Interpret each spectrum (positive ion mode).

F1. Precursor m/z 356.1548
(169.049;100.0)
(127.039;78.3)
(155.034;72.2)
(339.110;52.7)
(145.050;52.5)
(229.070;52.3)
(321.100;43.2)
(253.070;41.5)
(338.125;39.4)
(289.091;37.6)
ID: C13H26NO10+; most likely C13H22O10 as [M+NH4]+. No structure assigned. Confidence 0.89. Observed at 2.4 min.
Fragment ions: 169.049 C8H9O4+; 155.034 C7H7O4+; 145.050 C6H9O4+; 127.039 C6H7O3+

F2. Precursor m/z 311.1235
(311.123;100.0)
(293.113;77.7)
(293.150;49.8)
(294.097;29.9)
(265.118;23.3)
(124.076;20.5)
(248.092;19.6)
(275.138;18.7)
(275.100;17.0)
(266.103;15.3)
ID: C14H19N2O6+; most likely C14H18N2O6 as [M+H]+. No structure assigned. Observed at 2.4 min.

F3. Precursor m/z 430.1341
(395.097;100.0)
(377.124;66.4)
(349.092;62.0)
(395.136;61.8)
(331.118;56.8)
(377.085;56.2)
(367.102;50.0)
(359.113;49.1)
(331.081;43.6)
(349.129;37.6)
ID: C18H24NO11+; most likely C18H20O11 as [M+NH4]+. No structure assigned. Observed at 2.4 min.

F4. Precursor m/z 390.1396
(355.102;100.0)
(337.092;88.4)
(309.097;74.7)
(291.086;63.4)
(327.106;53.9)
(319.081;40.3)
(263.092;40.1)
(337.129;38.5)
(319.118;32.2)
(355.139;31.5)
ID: C16H24NO10+; most likely C16H20O10 as [M+NH4]+. No structure assigned. Confidence 0.99. Observed at 2.5 min.
Fragment ions: 309.097 C15H17O7+; 291.086 C15H15O6+; 263.092 C14H15O5+

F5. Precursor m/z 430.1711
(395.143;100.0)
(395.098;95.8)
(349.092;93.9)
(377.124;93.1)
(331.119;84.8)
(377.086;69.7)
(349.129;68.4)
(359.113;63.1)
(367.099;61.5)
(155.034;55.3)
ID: C19H28NO10+; most likely C19H24O10 as [M+NH4]+. No structure assigned. Confidence 0.95. Observed at 2.6 min.
Fragment ions: 377.124 C19H21O8+; 359.113 C19H19O7+; 349.129 C18H21O7+; 349.092 C17H17O8+; 331.119 C18H19O6+; 155.034 C7H7O4+

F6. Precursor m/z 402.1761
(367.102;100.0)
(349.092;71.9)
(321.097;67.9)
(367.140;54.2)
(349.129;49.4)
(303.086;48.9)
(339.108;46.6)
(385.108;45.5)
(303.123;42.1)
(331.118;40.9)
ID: C18H28NO9+; most likely C18H24O9 as [M+NH4]+. No structure assigned. Confidence 0.98. Observed at 2.8 min.
Fragment ions: 367.140 C18H23O8+; 349.129 C18H21O7+; 339.108 C16H19O8+; 331.118 C18H19O6+; 321.097 C16H17O7+; 303.123 C17H19O5+; 303.086 C16H15O6+

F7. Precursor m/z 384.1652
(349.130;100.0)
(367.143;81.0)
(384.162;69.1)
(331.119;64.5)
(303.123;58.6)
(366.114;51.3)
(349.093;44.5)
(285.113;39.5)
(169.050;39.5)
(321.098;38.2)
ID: Mass differences fit H2O + NH3 to 349.130. Small ions: 169.050 C8H9O4+. No formula scored well. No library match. Observed at 3.1 min.

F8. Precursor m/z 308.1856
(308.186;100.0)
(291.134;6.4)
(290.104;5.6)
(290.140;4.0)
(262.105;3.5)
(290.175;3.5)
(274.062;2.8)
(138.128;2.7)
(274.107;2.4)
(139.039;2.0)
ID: Tentative composition C17H26NO4+. A better scan would help confirm this. Observed at 3.2 min.

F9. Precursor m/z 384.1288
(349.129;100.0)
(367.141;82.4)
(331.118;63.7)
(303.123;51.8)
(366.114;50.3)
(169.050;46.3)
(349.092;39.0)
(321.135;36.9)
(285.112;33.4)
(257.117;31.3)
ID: Tentative composition C17H22NO9+. Observed at 3.3 min.

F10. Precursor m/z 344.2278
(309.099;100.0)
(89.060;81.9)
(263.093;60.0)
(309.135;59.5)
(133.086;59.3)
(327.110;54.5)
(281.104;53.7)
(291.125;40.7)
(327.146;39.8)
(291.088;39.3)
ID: Ion formula C14H34NO8+; adduct and structure open. A better scan would help confirm this. Some main peaks are unassigned, so the spectrum may be mixed. Observed at 3.3 min.

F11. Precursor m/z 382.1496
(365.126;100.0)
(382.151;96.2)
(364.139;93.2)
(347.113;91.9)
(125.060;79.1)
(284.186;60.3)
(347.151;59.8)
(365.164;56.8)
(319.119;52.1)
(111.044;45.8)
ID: Ion formula C18H24NO8+; adduct and structure open. Confidence 1.00. Observed at 3.7 min.
Fragment ions: 382.151 C18H24NO8+ (precursor); 347.113 C18H19O7+; 319.119 C17H19O6+; 125.060 C7H9O2+; 111.044 C6H7O2+

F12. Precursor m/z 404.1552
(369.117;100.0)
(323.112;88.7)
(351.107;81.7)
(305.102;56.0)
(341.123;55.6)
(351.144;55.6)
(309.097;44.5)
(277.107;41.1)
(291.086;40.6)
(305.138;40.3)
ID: C17H26NO10+; most likely C17H22O10 as [M+NH4]+. No structure assigned. Observed at 4.0 min.

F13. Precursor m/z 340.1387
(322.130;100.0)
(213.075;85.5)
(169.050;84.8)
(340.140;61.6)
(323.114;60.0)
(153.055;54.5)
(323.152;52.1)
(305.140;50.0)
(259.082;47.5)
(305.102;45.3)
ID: Ion formula C16H22NO7+; adduct and structure open. A better scan would help confirm this. Confidence 0.97. Observed at 4.0 min.
Fragment ions: 340.140 C16H22NO7+ (precursor); 323.114 C16H19O7+; 322.130 C16H20NO6+; 305.102 C16H17O6+; 259.082 C11H15O7+; 169.050 C8H9O4+; 153.055 C8H9O3+

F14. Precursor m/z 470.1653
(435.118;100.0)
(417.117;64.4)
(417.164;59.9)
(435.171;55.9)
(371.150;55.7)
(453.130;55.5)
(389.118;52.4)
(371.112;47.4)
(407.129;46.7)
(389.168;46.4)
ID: Tentative composition C21H28NO11+. Observed at 4.0 min.

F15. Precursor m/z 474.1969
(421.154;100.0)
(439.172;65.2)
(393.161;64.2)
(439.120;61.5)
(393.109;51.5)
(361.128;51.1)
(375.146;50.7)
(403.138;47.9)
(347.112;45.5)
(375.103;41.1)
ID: Tentative composition C21H32NO11+. Observed at 4.2 min.

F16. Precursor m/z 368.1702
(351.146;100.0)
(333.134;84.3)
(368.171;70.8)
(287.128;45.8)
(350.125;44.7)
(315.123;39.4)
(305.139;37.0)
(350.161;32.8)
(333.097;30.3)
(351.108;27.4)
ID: Ion formula C18H26NO7+; adduct and structure open. Confidence 1.00. Observed at 4.2 min.
Fragment ions: 368.171 C18H26NO7+ (precursor); 350.161 C18H24NO6+; 333.134 C18H21O6+; 315.123 C18H19O5+; 305.139 C17H21O5+; 287.128 C17H19O4+

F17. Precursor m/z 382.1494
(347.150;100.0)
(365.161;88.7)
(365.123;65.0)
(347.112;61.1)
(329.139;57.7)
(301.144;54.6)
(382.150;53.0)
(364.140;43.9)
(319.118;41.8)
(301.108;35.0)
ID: Ion formula C18H24NO8+; adduct and structure open. Confidence 1.00. Observed at 4.5 min.
Fragment ions: 382.150 C18H24NO8+ (precursor); 365.123 C18H21O8+; 364.140 C18H22NO7+; 319.118 C17H19O6+; 301.108 C17H17O5+

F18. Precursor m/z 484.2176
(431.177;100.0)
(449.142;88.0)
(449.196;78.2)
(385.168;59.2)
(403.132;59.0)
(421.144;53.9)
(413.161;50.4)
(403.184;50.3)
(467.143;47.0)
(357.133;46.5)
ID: Ion formula C23H34NO10+; adduct and structure open. Some main peaks are unassigned, so the spectrum may be mixed. Observed at 5.0 min.

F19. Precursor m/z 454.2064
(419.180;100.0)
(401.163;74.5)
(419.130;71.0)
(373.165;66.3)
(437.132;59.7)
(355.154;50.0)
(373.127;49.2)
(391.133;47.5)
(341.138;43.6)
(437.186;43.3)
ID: Ion formula C22H32NO9+; adduct and structure open. Observed at 5.0 min.

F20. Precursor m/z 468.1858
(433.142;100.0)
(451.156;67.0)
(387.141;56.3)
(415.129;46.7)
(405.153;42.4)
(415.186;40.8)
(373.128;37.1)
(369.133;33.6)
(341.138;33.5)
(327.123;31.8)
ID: Ion formula C22H30NO10+; adduct and structure open. Observed at 5.1 min.

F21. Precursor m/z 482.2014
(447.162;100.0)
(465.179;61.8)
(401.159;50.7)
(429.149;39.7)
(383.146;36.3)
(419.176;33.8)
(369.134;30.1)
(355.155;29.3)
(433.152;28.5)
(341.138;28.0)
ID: C23H32NO10+; most likely C23H28O10 as [M+NH4]+. No structure assigned. Confidence 0.93. Observed at 5.3 min.
Fragment ions: 433.152 C22H25O9+; 401.159 C22H25O7+; 369.134 C21H21O6+; 355.155 C21H23O5+; 341.138 C20H21O5+

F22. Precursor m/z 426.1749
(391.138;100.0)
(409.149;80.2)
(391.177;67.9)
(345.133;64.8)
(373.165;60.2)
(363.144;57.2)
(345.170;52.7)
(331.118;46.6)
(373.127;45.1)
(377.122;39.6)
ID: C20H28NO9+; most likely C20H24O9 as [M+NH4]+. No structure assigned. Confidence 0.98. Observed at 5.4 min.
Fragment ions: 363.144 C19H23O7+; 345.133 C19H21O6+; 331.118 C18H19O6+

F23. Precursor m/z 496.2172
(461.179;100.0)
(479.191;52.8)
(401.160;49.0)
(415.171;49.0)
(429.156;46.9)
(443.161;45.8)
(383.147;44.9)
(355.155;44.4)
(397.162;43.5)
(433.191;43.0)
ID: Ion formula C24H34NO10+; adduct and structure open. Confidence 1.00. Observed at 6.3 min.
Fragment ions: 479.191 C24H31O10+; 429.156 C23H25O8+; 401.160 C22H25O7+; 355.155 C21H23O5+

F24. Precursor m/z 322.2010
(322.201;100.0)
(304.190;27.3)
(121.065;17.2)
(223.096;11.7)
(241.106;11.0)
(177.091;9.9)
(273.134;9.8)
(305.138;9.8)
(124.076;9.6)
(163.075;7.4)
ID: Ion formula C18H28NO4+; adduct and structure open. Confidence 0.99. Observed at 7.1 min.
Fragment ions: 322.201 C18H28NO4+ (precursor); 223.096 C12H15O4+; 177.091 C11H13O2+; 163.075 C10H11O2+; 124.076 C7H10NO+; 121.065 C8H9O+

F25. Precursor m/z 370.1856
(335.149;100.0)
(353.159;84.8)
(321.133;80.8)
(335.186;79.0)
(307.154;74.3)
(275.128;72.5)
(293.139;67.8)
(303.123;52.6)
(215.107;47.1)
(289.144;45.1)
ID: Ion formula C18H28NO7+; adduct and structure open. Confidence 1.00. Observed at 7.2 min.
Fragment ions: 321.133 C17H21O6+; 307.154 C17H23O5+; 303.123 C17H19O5+; 293.139 C16H21O5+; 289.144 C17H21O4+; 275.128 C16H19O4+

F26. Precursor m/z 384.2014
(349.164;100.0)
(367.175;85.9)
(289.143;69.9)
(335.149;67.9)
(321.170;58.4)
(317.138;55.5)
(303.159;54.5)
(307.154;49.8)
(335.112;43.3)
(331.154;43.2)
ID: C19H30NO7+; most likely C19H26O7 as [M+NH4]+. No structure assigned. Confidence 0.99. Observed at 7.2 min.
Fragment ions: 335.149 C18H23O6+; 321.170 C18H25O5+; 317.138 C18H21O5+; 307.154 C17H23O5+; 303.159 C18H23O4+; 289.143 C17H21O4+

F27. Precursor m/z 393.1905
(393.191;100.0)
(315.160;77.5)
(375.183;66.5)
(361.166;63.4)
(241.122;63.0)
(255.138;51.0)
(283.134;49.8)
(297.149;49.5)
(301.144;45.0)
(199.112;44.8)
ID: C21H29O7+; most likely C21H28O7 as [M+H]+. No structure assigned. Confidence 0.85. Observed at 7.8 min.
Fragment ions: 393.191 C21H29O7+ (precursor); 361.166 C20H25O6+; 315.160 C19H23O4+; 301.144 C18H21O4+; 297.149 C19H21O3+; 283.134 C18H19O3+; 255.138 C17H19O2+; 241.122 C16H17O2+; 199.112 C14H15O+

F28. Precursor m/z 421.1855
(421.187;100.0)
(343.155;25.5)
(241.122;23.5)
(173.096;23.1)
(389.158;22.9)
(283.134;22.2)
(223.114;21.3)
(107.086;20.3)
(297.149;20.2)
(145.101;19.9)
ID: C22H29O8+; most likely C22H28O8 as [M+H]+. No structure assigned. Confidence 0.81. Observed at 8.3 min.
Fragment ions: 421.187 C22H29O8+ (precursor); 343.155 C20H23O5+; 297.149 C19H21O3+; 283.134 C18H19O3+; 241.122 C16H17O2+; 173.096 C12H13O+; 145.101 C11H13+; 107.086 C8H11+
Candidates for C22H28O8 [M+H]+, with the chance of each: COC1=C(OC)C(=O)C2(C)C(C1)CC1OC(=O)CC3C(CO)=C(OC)C(=O)C2C13C: 0.08; COC(=O)C(CC=O)C1(C)CCC2C(=O)OC(c3ccoc3)CC2(C)C1C(=O)OC: 0.06; something else: 0.86

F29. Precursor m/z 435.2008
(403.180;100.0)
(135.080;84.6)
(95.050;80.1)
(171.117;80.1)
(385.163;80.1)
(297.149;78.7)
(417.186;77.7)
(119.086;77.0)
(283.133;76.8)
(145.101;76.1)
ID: Tentative composition C23H31O8+. Confidence 0.72. Observed at 8.3 min.
Fragment ions: 297.149 C19H21O3+; 171.117 C13H15+; 145.101 C11H13+; 135.080 C9H11O+; 119.086 C9H11+; 95.050 C6H7O+

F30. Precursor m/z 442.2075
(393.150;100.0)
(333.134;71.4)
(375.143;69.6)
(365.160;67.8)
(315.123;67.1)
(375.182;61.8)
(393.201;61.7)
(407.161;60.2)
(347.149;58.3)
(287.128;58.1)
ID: C21H32NO9+; most likely C21H28O9 as [M+NH4]+. No structure assigned. Confidence 0.97. Observed at 8.4 min.
Fragment ions: 365.160 C19H25O7+; 347.149 C19H23O6+; 333.134 C18H21O6+; 315.123 C18H19O5+

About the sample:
Source given for the study: environmental samples
MS platform: Q Exactive
Setting: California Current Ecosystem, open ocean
Extract: solid-phase extraction, PPL cartridge
Material: seawater dissolved organic matter
Dataset: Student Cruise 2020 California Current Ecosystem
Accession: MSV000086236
